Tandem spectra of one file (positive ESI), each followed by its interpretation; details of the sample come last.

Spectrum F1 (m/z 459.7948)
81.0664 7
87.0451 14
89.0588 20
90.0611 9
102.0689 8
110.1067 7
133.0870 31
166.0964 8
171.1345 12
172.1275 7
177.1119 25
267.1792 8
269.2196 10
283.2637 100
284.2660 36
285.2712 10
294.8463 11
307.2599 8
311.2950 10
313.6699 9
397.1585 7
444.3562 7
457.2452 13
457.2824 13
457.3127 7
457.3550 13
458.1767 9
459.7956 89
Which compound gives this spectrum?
Small ions: 166.0964 C8H12N3O+, 89.0588 C4H9O2+. tR 442 s.

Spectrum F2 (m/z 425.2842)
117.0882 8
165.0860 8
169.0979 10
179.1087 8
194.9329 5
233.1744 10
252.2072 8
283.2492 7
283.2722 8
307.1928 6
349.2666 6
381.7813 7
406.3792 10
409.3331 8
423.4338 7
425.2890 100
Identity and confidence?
Best ion formula, uncertain: C22H42NaO6+. This scan alone may not settle the call. tR 451 s.

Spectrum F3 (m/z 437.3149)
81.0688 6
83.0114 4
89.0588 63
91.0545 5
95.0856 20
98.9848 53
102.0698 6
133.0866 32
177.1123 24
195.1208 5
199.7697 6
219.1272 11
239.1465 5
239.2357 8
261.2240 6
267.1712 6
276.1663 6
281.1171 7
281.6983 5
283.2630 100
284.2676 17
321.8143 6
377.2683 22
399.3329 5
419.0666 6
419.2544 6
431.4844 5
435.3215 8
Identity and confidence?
Best ion formula, uncertain: C28H41N2O2+. This scan alone may not settle the call. (p = 0.83). tR 442 s.
Peak assignments: 377.2683: C26H35NO+•; 283.2630: C18H35O2+; 239.2357: C16H31O+; 95.0856: C7H11+; 91.0545: C7H7+; 81.0688: C6H9+

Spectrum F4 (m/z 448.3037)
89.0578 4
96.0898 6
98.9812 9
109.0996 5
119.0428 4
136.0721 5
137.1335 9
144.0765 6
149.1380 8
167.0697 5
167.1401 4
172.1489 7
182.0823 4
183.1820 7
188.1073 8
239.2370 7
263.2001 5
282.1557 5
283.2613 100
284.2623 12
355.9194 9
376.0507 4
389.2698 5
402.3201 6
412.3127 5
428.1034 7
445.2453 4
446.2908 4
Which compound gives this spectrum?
Composition C26H42NO5+; not identified further. This scan alone may not settle the call. (p = 0.91). tR 442 s.
Peak assignments: 389.2698: C24H37O4+ loss of C2H5NO; 283.2613: C18H35O2+; 263.2001: C17H27O2+; 239.2370: C16H31O+; 188.1073: C12H14NO+; 167.0697: C9H11O3+

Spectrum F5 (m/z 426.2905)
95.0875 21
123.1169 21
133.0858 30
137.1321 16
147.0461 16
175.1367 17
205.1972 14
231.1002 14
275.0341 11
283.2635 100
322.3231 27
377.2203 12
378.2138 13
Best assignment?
Small ions: 137.1321 C10H17+, 123.1169 C9H15+. tR 443 s.

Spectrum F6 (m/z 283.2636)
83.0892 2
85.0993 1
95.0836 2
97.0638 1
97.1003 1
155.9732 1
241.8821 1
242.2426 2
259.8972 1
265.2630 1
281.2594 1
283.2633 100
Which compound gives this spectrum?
Best ion formula, uncertain: C18H35O2+. Possibly formed in the source. tR 448 s.

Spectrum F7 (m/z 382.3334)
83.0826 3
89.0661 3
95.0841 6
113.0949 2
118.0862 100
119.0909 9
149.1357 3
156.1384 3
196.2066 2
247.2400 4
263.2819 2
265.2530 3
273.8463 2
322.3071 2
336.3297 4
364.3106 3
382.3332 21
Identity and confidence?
Likely the lipid FA 18:1 amide of valine (C23H43NO3, [M+H]+). This scan alone may not settle the call. (p = 0.74). tR 447 s.
Peak assignments: 382.3332: precursor; 247.2400: C18H31+; 118.0862: C5H12NO2+

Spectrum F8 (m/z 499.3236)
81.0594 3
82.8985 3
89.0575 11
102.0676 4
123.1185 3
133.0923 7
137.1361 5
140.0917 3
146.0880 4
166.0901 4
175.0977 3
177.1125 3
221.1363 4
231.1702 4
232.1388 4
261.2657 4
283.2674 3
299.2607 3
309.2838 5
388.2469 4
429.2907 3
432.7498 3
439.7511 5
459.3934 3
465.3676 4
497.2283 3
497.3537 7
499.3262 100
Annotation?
No annotation. tR 444 s.

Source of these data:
Organism: Homo sapiens
Acquired on: maXis impact HD
Preparation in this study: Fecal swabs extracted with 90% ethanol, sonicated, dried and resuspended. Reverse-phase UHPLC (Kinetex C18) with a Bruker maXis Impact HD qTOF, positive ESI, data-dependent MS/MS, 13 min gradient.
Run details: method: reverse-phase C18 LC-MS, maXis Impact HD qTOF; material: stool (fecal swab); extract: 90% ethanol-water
Dataset: American Gut Phase 1 - Metabolomics
MassIVE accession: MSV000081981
